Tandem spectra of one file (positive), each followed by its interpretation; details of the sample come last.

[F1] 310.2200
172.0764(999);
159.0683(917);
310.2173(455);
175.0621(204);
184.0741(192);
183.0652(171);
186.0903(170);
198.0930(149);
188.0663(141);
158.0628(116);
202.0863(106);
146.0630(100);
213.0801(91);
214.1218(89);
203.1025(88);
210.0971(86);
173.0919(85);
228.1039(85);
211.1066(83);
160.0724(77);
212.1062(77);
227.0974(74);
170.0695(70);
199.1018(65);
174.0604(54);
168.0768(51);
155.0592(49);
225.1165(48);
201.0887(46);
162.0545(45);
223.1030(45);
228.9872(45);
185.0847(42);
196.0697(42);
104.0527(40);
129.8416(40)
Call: Ion formula probably C21H28NO+. Estimated probability 0.75. RT 5.0 min.
Peaks:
172.0764: C11H10NO+
184.0741: C12H10NO+
186.0903: C12H12NO+
198.0930: C13H12NO+
212.1062: C14H14NO+ (C7H14 lost)
214.1218: C14H16NO+ (C7H12 lost)
310.2173: C21H28NO+ (precursor)

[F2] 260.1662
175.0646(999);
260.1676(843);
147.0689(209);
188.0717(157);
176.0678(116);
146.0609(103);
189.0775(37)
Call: Likely formula C16H21NO2 ([M+H]+, ion C16H22NO2+). Estimated probability 0.79. RT 4.2 min.
Possible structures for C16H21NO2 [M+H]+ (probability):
2-heptyl-3-hydroxy-4(1H)-Quinolone, CCCCCCCc1nc2ccccc2c(O)c1O 26%
something else 74%
Peaks:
146.0609: C9H8NO+
188.0717: C11H10NO2+ (C5H12 lost)

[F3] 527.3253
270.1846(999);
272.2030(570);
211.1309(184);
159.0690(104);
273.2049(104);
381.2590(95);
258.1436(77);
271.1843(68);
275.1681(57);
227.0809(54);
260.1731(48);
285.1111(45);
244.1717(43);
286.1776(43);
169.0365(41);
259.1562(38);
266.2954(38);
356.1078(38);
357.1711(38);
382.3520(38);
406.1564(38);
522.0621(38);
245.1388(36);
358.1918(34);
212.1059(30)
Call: Tentatively Rha-C10-C10, CCCCCCCC(CC(=O)O)OC(=O)CC(CCCCCCC)OC1OC(C)C(O)C(O)C1O or a related isomer (C26H48O9, [M+Na]+). A better scan would help confirm this. Estimated probability 0.67. RT 4.3 min.
Possible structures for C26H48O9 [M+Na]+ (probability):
Rha-C10-C10, CCCCCCCC(CC(=O)O)OC(=O)CC(CCCCCCC)OC1OC(C)C(O)C(O)C1O 33%
CC1OC(OCCCCCCCCCC(=O)OCCCCCCCCCC(=O)O)C(O)C(O)C1O 3%
something else 64%
Peaks:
381.2590: C20H38NaO5+

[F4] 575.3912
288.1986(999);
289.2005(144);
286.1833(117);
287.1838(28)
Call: Ion formula probably C36H51N2O4+. This ion alone may not settle the call. Estimated probability 0.62. RT 4.8 min.
Peaks:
286.1833: C18H24NO2+
288.1986: C18H26NO2+

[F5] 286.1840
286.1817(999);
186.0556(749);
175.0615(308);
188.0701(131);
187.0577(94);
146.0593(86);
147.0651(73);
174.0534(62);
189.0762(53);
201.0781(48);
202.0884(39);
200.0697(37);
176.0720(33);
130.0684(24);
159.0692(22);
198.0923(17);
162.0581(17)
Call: Reads as calcium adduct ion (CaC15H29NNa+). Estimated probability 0.79. RT 5.0 min.

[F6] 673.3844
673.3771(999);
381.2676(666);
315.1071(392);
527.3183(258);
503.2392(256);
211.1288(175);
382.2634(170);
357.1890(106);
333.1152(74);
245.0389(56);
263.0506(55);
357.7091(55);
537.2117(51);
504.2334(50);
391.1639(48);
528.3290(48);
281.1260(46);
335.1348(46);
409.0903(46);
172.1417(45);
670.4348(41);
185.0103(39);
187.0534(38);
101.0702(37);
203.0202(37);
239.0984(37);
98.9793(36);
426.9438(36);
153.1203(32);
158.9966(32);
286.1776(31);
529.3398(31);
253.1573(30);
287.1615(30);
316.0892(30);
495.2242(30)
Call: Tentatively Rha-Rha-C10-C10, CCCCCCCC(CC(=O)O)OC(=O)CC(CCCCCCC)OC1OC(C)C(O)C(O)C1OC1OC(C)C(O)C(O)C1O or a related isomer (C32H58O13, [M+Na]+). Likely class: Fatty Acyls. Estimated probability 0.61. RT 4.9 min.
Possible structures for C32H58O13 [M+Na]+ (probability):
Rha-Rha-C10-C10, CCCCCCCC(CC(=O)O)OC(=O)CC(CCCCCCC)OC1OC(C)C(O)C(O)C1OC1OC(C)C(O)C(O)C1O 61%
CCCCCCCC(CC(=O)O)OC(=O)CC(CCCCCCC)OC1OC(C)C(O)C(OC2OC(C)C(O)C(O)C2O)C1O 6%
CCCCCCCC(CC(=O)O)OC(=O)CC(CCCCCCC)OC1(OC2OC(C)C(O)C(O)C2O)COC(C)C(O)C1O 5%
CCCCCC(C)C(CC(=O)O)OC(=O)CC(OC1OC(C)C(O)C(O)C1OC1OC(C)C(O)C(O)C1O)C(C)CCCCC 4%
something else 24%
Peaks:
203.0202: C7H7O7+
211.1288: C10H20NaO3+
281.1260: C11H21O8+
381.2676: C22H37O5+
391.1639: C17H27O10+
409.0903: C13H22NaO13+
527.3183: C26H48NaO9+
673.3771: C32H58NaO13+ (precursor)

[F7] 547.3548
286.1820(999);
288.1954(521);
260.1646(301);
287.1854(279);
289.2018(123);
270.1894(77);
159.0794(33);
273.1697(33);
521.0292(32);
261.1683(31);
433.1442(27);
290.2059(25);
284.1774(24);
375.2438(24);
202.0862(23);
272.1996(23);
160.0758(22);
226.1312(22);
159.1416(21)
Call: Likely formula C17H23NO2 ([2M+H]+, ion C34H47N2O4+). Likely class: Quinolines and derivatives. This ion alone may not settle the call. Estimated probability 0.81. RT 4.2 min.
Peaks:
260.1646: C16H22NO2+
286.1820: C18H24NO2+
288.1954: C18H26NO2+

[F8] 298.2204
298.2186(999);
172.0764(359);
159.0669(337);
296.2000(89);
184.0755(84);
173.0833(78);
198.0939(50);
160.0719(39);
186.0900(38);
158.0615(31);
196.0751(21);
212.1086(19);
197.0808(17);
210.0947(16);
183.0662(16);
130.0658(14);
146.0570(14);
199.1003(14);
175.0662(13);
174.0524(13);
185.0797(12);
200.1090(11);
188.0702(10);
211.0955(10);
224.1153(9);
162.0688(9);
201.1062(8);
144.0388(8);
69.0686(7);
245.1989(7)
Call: Tentatively CCCCCCCCC=CCc1cc(=O)c2ccccc2[nH]1 or a related isomer (C20H27NO, [M+H]+). Likely class: Quinolines and derivatives. Estimated probability 0.51. RT 4.5 min.
Possible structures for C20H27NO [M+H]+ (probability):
CCCCCCCCC=CCc1cc(=O)c2ccccc2[nH]1 51%
2-[(E)-dec-1-enyl]-1-methylquinolin-4-one, CCCCCCCCC=Cc1cc(=O)c2ccccc2n1C 6%
2-octyl-1-prop-1-enylquinolin-4-one, CC=Cn1c(CCCCCCCC)cc(=O)c2ccccc21 4%
something else 39%
Peaks:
158.0615: C10H8NO+
172.0764: C11H10NO+
184.0755: C12H10NO+
186.0900: C12H12NO+
212.1086: C14H14NO+ (C6H14 lost)
298.2186: C20H28NO+ (precursor)

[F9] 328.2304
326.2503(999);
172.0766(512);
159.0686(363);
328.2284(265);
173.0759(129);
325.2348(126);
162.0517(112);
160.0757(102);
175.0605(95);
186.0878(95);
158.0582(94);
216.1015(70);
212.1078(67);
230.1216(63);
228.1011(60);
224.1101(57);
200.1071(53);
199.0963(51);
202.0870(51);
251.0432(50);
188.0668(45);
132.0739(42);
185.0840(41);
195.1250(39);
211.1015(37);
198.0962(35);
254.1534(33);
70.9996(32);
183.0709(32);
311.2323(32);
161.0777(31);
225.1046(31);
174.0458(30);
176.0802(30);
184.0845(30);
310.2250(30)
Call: Likely formula C21H29NO2 ([M+H]+, ion C21H30NO2+). RT 5.1 min.

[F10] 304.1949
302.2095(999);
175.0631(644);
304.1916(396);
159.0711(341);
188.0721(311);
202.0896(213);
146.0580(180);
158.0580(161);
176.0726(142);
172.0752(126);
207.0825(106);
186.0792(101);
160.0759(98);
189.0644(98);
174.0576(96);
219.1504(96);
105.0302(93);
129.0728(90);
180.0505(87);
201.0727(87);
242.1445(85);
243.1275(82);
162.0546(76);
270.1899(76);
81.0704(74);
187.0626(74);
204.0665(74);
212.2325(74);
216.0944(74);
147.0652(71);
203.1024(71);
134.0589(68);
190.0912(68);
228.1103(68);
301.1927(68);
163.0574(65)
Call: Ion formula probably C18H26NO3+. A better scan would help confirm this. Much of the strong signal is not assigned to this ion. RT 4.7 min.

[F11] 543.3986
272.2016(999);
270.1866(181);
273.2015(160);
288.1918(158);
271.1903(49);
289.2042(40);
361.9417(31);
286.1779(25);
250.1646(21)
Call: Ion formula probably C36H51N2O2+. Estimated probability 0.82. RT 4.5 min.
Peaks:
270.1866: C18H24NO+
272.2016: C18H26NO+

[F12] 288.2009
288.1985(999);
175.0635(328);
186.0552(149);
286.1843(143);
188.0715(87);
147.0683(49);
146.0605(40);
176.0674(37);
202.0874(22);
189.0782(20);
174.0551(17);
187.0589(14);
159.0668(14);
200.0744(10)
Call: Reads as calcium adduct ion (CaC17H30N+). Estimated probability 0.56. RT 4.7 min.

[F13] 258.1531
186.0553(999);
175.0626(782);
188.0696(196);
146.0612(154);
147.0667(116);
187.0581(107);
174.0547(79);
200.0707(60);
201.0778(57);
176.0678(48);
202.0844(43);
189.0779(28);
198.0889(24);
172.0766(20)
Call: Reads as calcium adduct ion (CaC13H25NNa+). Estimated probability 0.64. RT 4.3 min.

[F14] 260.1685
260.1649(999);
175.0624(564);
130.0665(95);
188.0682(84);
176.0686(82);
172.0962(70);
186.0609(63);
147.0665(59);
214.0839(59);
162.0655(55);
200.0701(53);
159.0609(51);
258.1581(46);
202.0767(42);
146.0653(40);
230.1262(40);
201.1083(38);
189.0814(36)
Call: Reads as calcium adduct ion (CaC15H26N+). A better scan would help confirm this. Estimated probability 0.67. RT 5.0 min.

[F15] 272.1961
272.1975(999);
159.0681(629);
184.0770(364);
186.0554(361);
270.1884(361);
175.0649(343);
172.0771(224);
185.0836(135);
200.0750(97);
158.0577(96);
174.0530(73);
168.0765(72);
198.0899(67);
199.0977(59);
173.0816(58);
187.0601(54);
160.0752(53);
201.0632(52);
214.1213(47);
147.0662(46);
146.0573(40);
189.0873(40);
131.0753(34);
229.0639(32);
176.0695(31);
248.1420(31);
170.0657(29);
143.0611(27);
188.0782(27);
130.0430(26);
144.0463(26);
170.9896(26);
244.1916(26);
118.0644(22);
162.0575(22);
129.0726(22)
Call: Reads as magnesium adduct ion (MgC13H27N3Na+). Estimated probability 0.73. RT 4.6 min.

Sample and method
Sample origin: Pseudomonas aeruginosa
MS platform: microTOF LC
Study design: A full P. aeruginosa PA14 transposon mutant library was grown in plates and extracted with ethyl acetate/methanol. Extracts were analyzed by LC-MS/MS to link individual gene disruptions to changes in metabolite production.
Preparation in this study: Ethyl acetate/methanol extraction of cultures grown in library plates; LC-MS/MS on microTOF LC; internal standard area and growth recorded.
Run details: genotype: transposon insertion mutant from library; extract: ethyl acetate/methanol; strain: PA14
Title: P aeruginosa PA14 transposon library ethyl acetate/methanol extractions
Tags: proteomics
